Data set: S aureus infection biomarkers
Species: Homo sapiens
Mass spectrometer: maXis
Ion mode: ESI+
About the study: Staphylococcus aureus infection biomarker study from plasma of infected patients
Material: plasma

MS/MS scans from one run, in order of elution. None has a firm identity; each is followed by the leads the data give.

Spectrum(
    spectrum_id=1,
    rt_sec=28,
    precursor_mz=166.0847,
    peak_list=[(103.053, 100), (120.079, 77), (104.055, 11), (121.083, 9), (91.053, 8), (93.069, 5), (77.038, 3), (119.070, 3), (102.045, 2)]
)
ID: Neutral losses: CH2O2 to 120.079. Fragments: 120.079 C8H10N+, 103.053 C8H7+, 93.069 C7H9+, 91.053 C7H7+. Tentatively Phenylalanine, NC(Cc1ccccc1)C(=O)O (C9H11NO2, [M+H]+).
Chance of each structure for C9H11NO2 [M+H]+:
Phenylalanine, NC(Cc1ccccc1)C(=O)O (0.68)
none of these (0.32)

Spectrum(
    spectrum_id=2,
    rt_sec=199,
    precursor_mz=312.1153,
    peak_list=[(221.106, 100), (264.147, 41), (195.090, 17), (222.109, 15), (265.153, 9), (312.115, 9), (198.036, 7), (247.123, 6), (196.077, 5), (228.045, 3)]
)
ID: Assigned ions: 264.147 C17H18N3+, 221.106 C15H13N2+, 198.036 C12H8NS+, 195.090 C13H11N2+. [M+H]+ of C17H17N3OS, probably 6-piperazin-1-ylbenzo[b][1,4]benzothiazepine 11-oxide, O=S1c2ccccc2N=C(N2CCNCC2)c2ccccc21. Class: Benzothiazepines.
Chance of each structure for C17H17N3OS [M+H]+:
6-piperazin-1-ylbenzo[b][1,4]benzothiazepine 11-oxide, O=S1c2ccccc2N=C(N2CCNCC2)c2ccccc21 (0.75)
none of these (0.25)

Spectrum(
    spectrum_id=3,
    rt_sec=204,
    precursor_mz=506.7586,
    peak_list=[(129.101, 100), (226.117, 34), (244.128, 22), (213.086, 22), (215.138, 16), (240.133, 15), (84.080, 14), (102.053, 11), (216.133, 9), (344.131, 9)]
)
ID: Low-mass fragments fit 102.053 C4H8NO2+, 84.080 C5H10N+.

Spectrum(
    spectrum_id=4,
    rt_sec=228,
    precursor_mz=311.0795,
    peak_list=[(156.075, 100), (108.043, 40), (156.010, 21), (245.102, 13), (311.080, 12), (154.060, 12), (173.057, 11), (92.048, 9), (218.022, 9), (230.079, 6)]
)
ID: Fragment formulas: 156.075 C6H10N3O2+, 108.043 C6H6NO+. [M+H]+ of C12H14N4O4S, probably Sulfadimethoxine, COc1cc(NS(=O)(=O)c2ccc(N)cc2)nc(OC)n1. Class: Benzene and substituted derivatives.
Chance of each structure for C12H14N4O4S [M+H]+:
Sulfadimethoxine, COc1cc(NS(=O)(=O)c2ccc(N)cc2)nc(OC)n1 (0.79)
sulphamoprine, COc1cc(OC)nc(NS(=O)(=O)c2ccc(N)cc2)n1 (0.09)
Sulfadoxine, COc1ncnc(NS(=O)(=O)c2ccc(N)cc2)c1OC (0.05)
none of these (0.07)

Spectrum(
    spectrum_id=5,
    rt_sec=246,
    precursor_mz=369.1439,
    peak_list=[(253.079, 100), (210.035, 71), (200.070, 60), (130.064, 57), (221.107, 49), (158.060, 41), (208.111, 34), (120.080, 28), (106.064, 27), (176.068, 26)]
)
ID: Ion C20H21N2O5+, likely [M+H]+ of C20H20N2O5; structure open. Class: Carboxylic acids and derivatives. A better scan would help confirm this.
Chance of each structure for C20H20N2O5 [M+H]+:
O=C(O)CC(N=Cc1ccccc1)C(=O)NC(Cc1ccccc1)C(=O)O (in silico) (0.12)
O=C(O)CC1NC(c2ccccc2)N(C(Cc2ccccc2)C(=O)O)C1=O (in silico) (0.04)
none of these (0.84)

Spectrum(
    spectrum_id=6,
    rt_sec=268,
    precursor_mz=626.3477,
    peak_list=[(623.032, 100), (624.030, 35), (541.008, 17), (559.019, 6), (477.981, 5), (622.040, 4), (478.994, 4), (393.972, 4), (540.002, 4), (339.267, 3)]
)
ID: Best ion formula, uncertain: C32H52NO11+. A better scan would help confirm this. Much of the strong signal is not assigned to this ion.

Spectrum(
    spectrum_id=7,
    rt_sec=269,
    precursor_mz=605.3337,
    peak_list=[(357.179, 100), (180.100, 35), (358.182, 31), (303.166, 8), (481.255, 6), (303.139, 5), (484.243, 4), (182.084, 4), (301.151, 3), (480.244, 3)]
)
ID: Fragments: 481.255 C29H37O6+, 180.100 C10H14NO2+. Ion C34H45N4O6+, likely [M+H]+ of C34H44N4O6; structure open. Class: Tetrapyrroles and derivatives.
Chance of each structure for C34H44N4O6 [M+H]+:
C=CC1=C(C)C(Cc2[nH]c(CC3N=C(CC4NC(=O)C(C)C4=CC)C(C)=C3CCC(=O)O)c(CCC(=O)OC)c2C)NC1=O (0.14)
none of these (0.86)

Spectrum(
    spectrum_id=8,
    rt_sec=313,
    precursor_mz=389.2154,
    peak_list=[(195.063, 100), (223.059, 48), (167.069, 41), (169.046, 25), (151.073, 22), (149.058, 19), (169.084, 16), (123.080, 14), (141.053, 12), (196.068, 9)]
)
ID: Ion C19H33O8+, likely [M+H]+ of C19H32O8; structure open. A better scan would help confirm this.
Chance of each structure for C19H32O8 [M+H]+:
CC(C)(COC(=O)CCCCCCCC(=O)O)COC(=O)CCCC(=O)O (in silico) (0.13)
none of these (0.87)

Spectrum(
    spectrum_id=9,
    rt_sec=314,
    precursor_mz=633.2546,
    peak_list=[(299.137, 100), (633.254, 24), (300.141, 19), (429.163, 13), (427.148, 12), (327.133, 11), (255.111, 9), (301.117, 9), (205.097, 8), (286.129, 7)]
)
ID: Best ion formula, uncertain: C33H37N4O9+.

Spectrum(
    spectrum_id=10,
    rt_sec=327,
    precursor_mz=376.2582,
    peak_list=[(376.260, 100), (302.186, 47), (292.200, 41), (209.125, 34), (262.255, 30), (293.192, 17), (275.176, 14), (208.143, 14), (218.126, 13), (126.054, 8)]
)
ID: Peaks explained: 302.186 C17H24N3O2+, 292.200 C16H26N3O2+, 209.125 C11H17N2O2+. Tentatively CC(C)(C)C(=O)Nc1cc(NC(=O)C(C)(C)C)cc(NC(=O)C(C)(C)C)c1 (C21H33N3O3, [M+H]+). Class: Benzene and substituted derivatives.
Chance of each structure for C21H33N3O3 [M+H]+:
CC(C)(C)C(=O)Nc1cc(NC(=O)C(C)(C)C)cc(NC(=O)C(C)(C)C)c1 (0.68)
none of these (0.32)

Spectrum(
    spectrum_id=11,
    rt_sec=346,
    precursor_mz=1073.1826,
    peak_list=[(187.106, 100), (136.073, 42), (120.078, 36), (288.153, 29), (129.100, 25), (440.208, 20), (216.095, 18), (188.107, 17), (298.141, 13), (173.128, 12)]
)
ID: Unknown.

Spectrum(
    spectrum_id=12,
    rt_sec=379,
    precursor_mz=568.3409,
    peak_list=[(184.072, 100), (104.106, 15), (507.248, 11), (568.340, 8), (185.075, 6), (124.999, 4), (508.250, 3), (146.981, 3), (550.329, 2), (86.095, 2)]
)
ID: Assigned ions: 124.999 C2H6O4P+, 104.106 C5H14NO+. Likely the lipid LPC 22:6 (C30H50NO7P, [M+H]+).

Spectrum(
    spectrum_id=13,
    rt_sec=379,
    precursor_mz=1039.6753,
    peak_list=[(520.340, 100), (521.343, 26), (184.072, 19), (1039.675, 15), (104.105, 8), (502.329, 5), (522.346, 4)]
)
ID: Best ion formula, uncertain: C52H101N2O14P2+. Much of the strong signal is not assigned to this ion.

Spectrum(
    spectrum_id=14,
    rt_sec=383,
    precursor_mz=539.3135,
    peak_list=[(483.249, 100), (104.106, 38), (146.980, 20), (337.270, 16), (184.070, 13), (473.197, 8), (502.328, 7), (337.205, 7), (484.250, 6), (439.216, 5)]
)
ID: Neutral losses: C4H8 to 483.249. Best ion formula, uncertain: C26H49N2NaO6P+. This ion alone may not settle the call. Much of the strong signal is not assigned to this ion.

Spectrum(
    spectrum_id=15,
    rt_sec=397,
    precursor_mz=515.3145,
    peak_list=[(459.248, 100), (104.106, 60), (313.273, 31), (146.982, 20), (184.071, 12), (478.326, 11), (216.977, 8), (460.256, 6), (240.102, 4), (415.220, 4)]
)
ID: Neutral losses: C4H8 to 459.248. Low-mass fragments fit 104.106 C5H14NO+. Often a marker: 104.106 (choline); isomers are possible.

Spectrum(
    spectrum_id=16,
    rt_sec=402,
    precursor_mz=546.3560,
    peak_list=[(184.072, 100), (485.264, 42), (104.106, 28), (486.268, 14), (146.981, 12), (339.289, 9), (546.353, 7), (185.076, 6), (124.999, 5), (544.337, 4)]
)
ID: Peaks explained: 339.289 C21H39O3+, 124.999 C2H6O4P+, 104.106 C5H14NO+. Likely the lipid LPC 20:3 (C28H52NO7P, [M+H]+).

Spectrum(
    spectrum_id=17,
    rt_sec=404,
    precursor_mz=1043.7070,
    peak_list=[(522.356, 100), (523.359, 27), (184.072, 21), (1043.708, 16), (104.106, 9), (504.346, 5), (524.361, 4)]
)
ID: The ion is C52H105N2O14P2+. Much of the strong signal is not assigned to this ion.

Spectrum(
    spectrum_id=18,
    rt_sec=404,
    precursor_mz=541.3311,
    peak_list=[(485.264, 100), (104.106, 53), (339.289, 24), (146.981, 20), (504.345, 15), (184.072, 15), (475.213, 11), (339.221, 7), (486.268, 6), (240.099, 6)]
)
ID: Neutral losses: C4H8 to 485.264. Low-mass fragments fit 104.106 C5H14NO+. Often a marker: 104.106 (choline); isomers are possible.

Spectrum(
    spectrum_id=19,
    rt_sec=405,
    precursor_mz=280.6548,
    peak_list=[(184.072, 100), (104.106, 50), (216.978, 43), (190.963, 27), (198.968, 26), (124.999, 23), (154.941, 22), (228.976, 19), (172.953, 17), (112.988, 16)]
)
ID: No annotation.

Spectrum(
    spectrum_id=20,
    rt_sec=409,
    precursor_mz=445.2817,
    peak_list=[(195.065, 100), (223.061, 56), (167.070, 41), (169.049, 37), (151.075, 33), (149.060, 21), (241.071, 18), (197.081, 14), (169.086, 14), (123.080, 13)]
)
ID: Formula candidates: C22H42N2O5P+ 0.08.

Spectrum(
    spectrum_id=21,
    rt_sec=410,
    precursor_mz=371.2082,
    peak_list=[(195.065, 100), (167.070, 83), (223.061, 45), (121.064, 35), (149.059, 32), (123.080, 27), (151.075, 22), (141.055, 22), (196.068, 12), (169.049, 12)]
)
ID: Formula candidates: C20H27N4O3+ 0.10.

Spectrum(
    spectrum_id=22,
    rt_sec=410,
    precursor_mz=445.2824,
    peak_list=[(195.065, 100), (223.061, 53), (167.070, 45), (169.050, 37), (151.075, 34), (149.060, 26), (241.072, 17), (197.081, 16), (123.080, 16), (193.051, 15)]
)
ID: Formula candidates: C22H42N2O5P+ 0.10.

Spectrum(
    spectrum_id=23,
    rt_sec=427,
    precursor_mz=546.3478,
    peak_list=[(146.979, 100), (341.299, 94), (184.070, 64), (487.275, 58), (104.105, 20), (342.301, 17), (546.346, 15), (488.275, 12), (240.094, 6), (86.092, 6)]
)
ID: Neutral losses: C3H9N to 487.275. Main product ions: 487.275 C23H45NaO7P+, 341.299 C21H41O3+, 104.105 C5H14NO+. Likely the lipid LPC 18:0 (C26H54NO7P, [M+Na]+).

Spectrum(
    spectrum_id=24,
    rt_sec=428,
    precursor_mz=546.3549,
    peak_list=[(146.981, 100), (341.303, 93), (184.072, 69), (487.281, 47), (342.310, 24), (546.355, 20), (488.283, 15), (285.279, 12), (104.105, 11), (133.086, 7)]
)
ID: Neutral losses: C3H9N to 487.281. Fragments: 487.281 C23H45NaO7P+, 341.303 C21H41O3+, 146.981 C2H5NaO4P+. Likely the lipid LPC 18:0 (C26H54NO7P, [M+Na]+).

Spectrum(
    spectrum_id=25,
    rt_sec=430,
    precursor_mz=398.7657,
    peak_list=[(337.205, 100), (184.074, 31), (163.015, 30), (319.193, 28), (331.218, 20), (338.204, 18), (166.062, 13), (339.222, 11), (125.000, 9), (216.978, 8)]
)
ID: Unassigned.

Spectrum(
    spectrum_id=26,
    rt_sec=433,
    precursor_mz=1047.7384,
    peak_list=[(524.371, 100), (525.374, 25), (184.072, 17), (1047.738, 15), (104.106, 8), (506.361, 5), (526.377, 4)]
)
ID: The ion is C52H109N2O14P2+. Much of the strong signal is not assigned to this ion.

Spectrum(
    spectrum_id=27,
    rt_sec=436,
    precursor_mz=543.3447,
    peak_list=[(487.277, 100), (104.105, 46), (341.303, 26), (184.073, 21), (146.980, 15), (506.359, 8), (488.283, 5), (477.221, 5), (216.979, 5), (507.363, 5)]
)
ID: Neutral losses: C4H8 to 487.277. Low-mass fragments fit 104.105 C5H14NO+. Often a marker: 104.105 (choline); isomers are possible.

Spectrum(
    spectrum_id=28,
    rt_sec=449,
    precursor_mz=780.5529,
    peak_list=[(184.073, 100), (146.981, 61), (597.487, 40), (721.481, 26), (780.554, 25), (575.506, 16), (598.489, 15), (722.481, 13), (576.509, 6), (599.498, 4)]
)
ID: Neutral losses: C3H9N to 721.481. Peaks explained: 721.481 C41H70O8P+, 599.498 C39H67O4+. Tentatively the lipid PC 36:5 (C44H78NO8P, [M+H]+).

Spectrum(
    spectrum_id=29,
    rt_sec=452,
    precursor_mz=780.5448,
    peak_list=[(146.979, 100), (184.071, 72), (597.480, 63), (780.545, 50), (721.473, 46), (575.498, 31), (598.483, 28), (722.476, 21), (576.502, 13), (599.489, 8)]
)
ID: Neutral losses: C3H9N to 721.473. The ion is C42H80NNaO8P+. Class: Glycerophospholipids.

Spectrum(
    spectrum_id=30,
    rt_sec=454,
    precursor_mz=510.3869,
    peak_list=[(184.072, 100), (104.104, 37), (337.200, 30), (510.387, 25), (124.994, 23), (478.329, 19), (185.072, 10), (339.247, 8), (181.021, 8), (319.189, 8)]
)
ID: Ion C26H57NO6P+, likely [M+H]+ of C26H56NO6P; structure open. Class: Glycerophospholipids.

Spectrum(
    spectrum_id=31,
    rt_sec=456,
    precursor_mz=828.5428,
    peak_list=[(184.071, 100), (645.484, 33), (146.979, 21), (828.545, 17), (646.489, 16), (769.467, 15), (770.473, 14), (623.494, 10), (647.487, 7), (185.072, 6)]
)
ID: Neutral losses: C3H9N to 769.467. Main product ions: 770.473 C42H70NNaO8P+, 769.467 C43H71NaO8P+. Best ion formula, uncertain: C46H80NNaO8P+. Class: Glycerophospholipids.

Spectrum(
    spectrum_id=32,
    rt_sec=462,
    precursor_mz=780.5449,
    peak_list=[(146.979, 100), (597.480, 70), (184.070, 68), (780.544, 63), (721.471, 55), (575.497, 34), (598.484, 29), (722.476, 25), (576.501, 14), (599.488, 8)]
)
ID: Neutral losses: C3H9N to 721.471. The ion is C42H80NNaO8P+. Class: Glycerophospholipids.

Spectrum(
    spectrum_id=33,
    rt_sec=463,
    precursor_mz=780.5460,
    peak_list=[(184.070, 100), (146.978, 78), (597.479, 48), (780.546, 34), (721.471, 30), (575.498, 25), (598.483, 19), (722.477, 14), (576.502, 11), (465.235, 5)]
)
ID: Neutral losses: C3H9N to 721.471. Assigned ions: 721.471 C39H71NaO8P+, 465.235 C23H39NaO6P+. Best ion formula, uncertain: C42H80NNaO8P+. Class: Glycerophospholipids.

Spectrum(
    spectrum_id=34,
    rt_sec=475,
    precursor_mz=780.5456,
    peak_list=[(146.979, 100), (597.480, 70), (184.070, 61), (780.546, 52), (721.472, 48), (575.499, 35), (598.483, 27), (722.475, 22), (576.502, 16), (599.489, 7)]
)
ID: Neutral losses: C3H9N to 721.472. The ion is C42H80NNaO8P+. Class: Glycerophospholipids.
